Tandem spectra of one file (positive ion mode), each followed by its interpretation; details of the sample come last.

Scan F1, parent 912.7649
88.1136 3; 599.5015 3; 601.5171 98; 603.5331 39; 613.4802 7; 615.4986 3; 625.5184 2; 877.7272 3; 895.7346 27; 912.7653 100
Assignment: Best ion formula, uncertain: C57H102NO7+. Observed at 9.7 min.
Annotated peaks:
- 601.5171: C39H69O4+
- 603.5331: C39H71O4+
- 613.4802: C39H65O5+
- 912.7653: C57H102NO7+ precursor

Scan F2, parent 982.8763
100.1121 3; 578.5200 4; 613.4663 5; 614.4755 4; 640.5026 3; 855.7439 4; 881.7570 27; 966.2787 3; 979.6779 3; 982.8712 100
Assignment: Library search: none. No formula scored well. Low-mass fragments fit 100.1121 C6H14N+. Observed at 10.5 min.

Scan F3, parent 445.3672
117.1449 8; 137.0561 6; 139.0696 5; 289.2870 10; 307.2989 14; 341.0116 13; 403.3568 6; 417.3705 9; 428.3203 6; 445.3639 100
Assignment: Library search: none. No formula scored well. Mass differences fit C2H2O to 403.3568. Observed at 11.1 min.

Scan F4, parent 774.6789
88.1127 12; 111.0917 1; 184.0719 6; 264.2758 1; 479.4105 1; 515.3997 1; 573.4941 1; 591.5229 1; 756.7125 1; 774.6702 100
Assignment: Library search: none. No formula scored well. Low-mass fragments fit 111.0917 C6H11N2+, 88.1127 C5H14N+. Observed at 9.3 min.

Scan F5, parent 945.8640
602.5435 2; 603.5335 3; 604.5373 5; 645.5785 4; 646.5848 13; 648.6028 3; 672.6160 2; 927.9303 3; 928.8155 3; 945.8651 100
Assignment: Best ion formula, uncertain: C59H113N2O6+. Another ion of the same compound would help confirm this. (p = 0.78). Observed at 10.8 min.
Annotated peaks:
- 645.5785: C37H77N2O6+
- 672.6160: C40H82NO6+
- 945.8651: C59H113N2O6+ precursor

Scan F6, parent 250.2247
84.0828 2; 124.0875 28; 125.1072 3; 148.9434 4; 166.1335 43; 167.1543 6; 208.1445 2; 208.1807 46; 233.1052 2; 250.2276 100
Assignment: C15H28N3+; most likely C15H27N3 as [M+H]+. No structure assigned. (p = 0.73). Observed at 12.1 min.
Annotated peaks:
- 124.0875: C6H10N3+
- 125.1072: C7H13N2+
- 166.1335: C9H16N3+
- 167.1543: C10H19N2+
- 208.1807: C12H22N3+
- 250.2276: C15H28N3+ precursor

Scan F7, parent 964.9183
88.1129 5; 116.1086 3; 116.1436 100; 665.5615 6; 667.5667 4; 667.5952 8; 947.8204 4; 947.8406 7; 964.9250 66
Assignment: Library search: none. No formula scored well. Low-mass fragments fit 116.1436 C7H18N+, 88.1129 C5H14N+. Observed at 10.8 min.

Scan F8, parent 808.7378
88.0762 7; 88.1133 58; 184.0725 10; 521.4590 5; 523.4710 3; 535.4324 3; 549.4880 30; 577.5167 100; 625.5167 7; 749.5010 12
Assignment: Ion formula C50H98NO6+; adduct and structure open. A better scan would help confirm this. (p = 0.92). Observed at 9.4 min.
Annotated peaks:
- 521.4590: C33H61O4+
- 549.4880: C35H65O4+
- 577.5167: C37H69O4+

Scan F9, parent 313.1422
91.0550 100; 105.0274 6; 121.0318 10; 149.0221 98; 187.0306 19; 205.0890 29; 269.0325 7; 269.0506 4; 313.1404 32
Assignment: Ion formula C19H21O4+; adduct and structure open. A better scan would help confirm this. Observed at 11.0 min.

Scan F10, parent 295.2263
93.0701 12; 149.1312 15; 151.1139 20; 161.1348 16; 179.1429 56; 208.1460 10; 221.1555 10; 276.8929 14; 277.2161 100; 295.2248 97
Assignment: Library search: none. Candidate ion formulas, none certain: C18H31O3+ (score 0.95, explains 43%). Top candidate: [M+H]+ of C18H30O3. Under C18H31O3+: peaks explained: 277.2161 C18H29O2+, 179.1429 C12H19O+, 93.0701 C7H9+. Mass differences fit H2O to 277.2161. Observed at 9.4 min.

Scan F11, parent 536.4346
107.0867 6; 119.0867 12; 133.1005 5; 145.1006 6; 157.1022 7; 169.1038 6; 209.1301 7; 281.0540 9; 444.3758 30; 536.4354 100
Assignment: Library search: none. No formula scored well. Low-mass fragments fit 157.1022 C12H13+, 145.1006 C11H13+. Observed at 9.6 min.

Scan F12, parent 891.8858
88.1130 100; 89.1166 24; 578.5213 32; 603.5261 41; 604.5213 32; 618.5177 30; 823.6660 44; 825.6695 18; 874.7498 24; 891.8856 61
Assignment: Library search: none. No formula scored well. Low-mass fragments fit 88.1130 C5H14N+. Observed at 9.8 min.

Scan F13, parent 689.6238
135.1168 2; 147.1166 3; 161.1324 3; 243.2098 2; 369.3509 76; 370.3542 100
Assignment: Best ion formula, uncertain: C48H81O2+. Observed at 10.3 min.

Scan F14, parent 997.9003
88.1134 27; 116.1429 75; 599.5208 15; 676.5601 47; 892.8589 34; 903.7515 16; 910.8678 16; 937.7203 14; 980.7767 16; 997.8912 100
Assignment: Best ion formula, uncertain: C64H118NO6+. What was isolated is the M+1 isotope of that ion. Observed at 10.2 min.

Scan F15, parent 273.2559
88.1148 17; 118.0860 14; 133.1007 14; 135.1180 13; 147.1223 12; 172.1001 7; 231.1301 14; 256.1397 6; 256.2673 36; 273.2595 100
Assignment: Best ion formula, uncertain: C20H33+. A better scan would help confirm this. Observed at 10.9 min.

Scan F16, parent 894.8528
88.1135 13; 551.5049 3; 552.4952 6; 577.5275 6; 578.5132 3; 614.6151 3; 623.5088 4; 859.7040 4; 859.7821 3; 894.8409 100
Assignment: Ion formula C56H112NO6+; adduct and structure open. Observed at 10.5 min.

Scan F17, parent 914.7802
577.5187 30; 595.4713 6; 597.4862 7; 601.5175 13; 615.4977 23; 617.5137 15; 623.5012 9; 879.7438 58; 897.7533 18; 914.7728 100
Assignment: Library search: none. No formula scored well. Mass differences fit NH3 to 897.7533, H2O + NH3 to 879.7438. Observed at 9.4 min.

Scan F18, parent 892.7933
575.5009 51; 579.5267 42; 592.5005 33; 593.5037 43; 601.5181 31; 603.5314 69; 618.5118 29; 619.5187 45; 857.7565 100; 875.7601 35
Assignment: Best ion formula, uncertain: C55H106NO7+. A better scan would help confirm this. Observed at 9.5 min.

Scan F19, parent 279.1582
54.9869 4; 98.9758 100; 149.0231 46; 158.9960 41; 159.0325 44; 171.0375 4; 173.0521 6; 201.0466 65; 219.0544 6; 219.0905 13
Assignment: Probably not a sample metabolite as such: calcium adduct ion, CaC10H27N2O4+. (p = 0.73). Observed at 10.7 min.

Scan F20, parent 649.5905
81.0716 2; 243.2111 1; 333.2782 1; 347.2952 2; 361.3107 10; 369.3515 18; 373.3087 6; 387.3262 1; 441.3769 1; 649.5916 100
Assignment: Tentatively the lipid CE 18:2 (C45H76O2, [M+H]+). (p = 0.56). Observed at 10.6 min.
Annotated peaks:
- 243.2111: C18H27+
- 333.2782: C22H37O2+
- 347.2952: C23H39O2+
- 361.3107: C24H41O2+
- 369.3515: C27H45+
- 373.3087: C25H41O2+
- 387.3262: C26H43O2+
- 649.5916: C45H77O2+ precursor

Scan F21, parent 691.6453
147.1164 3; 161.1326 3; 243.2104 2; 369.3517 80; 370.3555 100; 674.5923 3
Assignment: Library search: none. Candidate ion formulas, none certain: C42H83N4O3+ (score 0.12, explains 85%). Observed at 10.5 min.

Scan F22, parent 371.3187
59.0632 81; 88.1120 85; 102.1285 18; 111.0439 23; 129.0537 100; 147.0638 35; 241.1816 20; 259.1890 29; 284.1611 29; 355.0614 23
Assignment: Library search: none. No formula scored well. Low-mass fragments fit 102.1285 C6H16N+, 88.1120 C5H14N+. Observed at 12.6 min.

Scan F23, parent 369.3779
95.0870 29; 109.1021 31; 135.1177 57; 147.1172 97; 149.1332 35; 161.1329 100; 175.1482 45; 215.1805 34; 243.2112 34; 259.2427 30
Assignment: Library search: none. No formula scored well. Low-mass fragments fit 161.1329 C12H17+, 149.1332 C11H17+, 147.1172 C11H15+, 135.1177 C10H15+, 109.1021 C8H13+. Observed at 10.5 min.

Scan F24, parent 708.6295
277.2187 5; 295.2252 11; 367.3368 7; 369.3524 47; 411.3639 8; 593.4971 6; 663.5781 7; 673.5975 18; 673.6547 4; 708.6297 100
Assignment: C47H82NO3+; most likely C47H78O3 as [M+NH4]+. No structure assigned. A better scan would help confirm this. (p = 0.71). Observed at 9.4 min.
Annotated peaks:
- 367.3368: C27H43+
- 369.3524: C27H45+
- 411.3639: C29H47O+
- 593.4971: C40H65O3+
- 708.6297: C47H82NO3+ precursor

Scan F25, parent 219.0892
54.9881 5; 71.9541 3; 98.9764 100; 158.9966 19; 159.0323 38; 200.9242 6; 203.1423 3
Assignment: Reads as metal adduct ion. (p = 0.71). Observed at 11.6 min.

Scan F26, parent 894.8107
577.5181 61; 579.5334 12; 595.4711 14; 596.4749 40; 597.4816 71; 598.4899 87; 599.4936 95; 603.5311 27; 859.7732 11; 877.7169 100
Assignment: Ion formula C55H108NO7+; adduct and structure open. A better scan would help confirm this. Observed at 9.6 min.

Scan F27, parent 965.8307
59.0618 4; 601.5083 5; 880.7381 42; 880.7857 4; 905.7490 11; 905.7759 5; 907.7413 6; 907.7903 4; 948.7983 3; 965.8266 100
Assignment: Best ion formula, uncertain: C61H109N2O6+. Another ion of the same compound would help confirm this. (p = 0.80). Observed at 10.3 min.
Annotated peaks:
- 601.5083: C38H67NO4+•
- 880.7381: C56H98NO6+
- 880.7857: C58H104O5+•
- 905.7490: C58H99NO6+•
- 905.7759: C58H101N2O5+
- 907.7903: C58H103N2O5+
- 948.7983: C61H106NO6+
- 965.8266: C61H109N2O6+ precursor

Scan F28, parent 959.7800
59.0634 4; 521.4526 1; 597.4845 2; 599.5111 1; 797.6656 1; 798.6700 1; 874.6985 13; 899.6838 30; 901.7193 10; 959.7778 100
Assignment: Best ion formula, uncertain: C61H103N2O6+. Another ion of the same compound would help confirm this. Observed at 9.8 min.

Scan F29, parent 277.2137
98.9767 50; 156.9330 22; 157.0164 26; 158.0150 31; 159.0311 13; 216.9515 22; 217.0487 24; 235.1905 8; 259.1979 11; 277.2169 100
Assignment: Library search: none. No formula scored well. Observed at 9.4 min.

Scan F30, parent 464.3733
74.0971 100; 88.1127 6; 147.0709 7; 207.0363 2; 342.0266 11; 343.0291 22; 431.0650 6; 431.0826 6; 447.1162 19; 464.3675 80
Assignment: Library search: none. Candidate ion formulas, none certain: C28H50NO4+ (score 0.33, explains 35%). Low-mass fragments fit 88.1127 C5H14N+, 74.0971 C4H12N+. Observed at 11.2 min.

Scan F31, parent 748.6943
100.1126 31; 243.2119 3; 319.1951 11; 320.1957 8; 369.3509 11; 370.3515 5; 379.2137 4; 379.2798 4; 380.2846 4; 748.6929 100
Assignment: Best ion formula, uncertain: C51H90NO2+. (p = 0.43). Observed at 10.7 min.
Annotated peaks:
- 243.2119: C18H27+
- 369.3509: C27H45+
- 748.6929: C51H90NO2+ precursor

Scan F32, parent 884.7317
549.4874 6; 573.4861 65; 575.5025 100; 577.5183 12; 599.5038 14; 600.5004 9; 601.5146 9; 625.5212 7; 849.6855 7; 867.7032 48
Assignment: Best ion formula, uncertain: C55H98NO7+. Observed at 9.5 min.
Annotated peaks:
- 549.4874: C35H65O4+
- 573.4861: C37H65O4+
- 575.5025: C37H67O4+
- 577.5183: C37H69O4+
- 599.5038: C39H67O4+
- 600.5004: C38H66NO4+
- 625.5212: C41H69O4+

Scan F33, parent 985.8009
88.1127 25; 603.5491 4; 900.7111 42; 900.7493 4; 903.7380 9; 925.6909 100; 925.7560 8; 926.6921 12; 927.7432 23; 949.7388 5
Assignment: Best ion formula, uncertain: C63H105N2O6+. Another ion of the same compound would help confirm this. Observed at 9.9 min.

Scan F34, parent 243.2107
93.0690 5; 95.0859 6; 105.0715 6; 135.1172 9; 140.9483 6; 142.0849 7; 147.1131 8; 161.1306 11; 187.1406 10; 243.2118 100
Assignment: Ion formula C18H27+; adduct and structure open. A better scan would help confirm this. Observed at 10.9 min.

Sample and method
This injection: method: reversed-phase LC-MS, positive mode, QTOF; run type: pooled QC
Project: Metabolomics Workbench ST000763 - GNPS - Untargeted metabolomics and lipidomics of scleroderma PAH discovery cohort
